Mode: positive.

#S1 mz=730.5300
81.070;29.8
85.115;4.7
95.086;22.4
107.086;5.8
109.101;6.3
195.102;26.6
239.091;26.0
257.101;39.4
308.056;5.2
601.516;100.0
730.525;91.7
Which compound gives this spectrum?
Tentative composition C40H75NO8P+. What was isolated is the M+2 isotope of that ion. Elutes at 6.4 min.

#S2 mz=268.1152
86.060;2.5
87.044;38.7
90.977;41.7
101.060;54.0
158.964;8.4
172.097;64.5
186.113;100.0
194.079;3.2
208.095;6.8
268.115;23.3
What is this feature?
Tentative composition C11H19NNaO5+. Another ion of the same compound would help confirm this. Elutes at 6.4 min.
Peak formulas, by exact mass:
  m/z 87.044 C4H7O2+ loss of C7H12NNaO3
  m/z 101.060 C5H9O2+ loss of C6H10NNaO3
  m/z 172.097 C8H14NO3+ loss of C3H5NaO2
  m/z 186.113 C9H16NO3+ loss of C2H3NaO2
  m/z 208.095 C9H15NNaO3+ loss of C2H4O2
  m/z 268.115 C11H19NNaO5+ (precursor)

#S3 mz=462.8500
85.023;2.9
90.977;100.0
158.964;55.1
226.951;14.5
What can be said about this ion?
Probably not a sample metabolite as such: salt cluster ion, C4H8O10Cl2Na6K+. Elutes at 6.4 min.

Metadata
Instrument: Q-Exactive
Run type: blank
Study: Corn Time Laps II
Keywords: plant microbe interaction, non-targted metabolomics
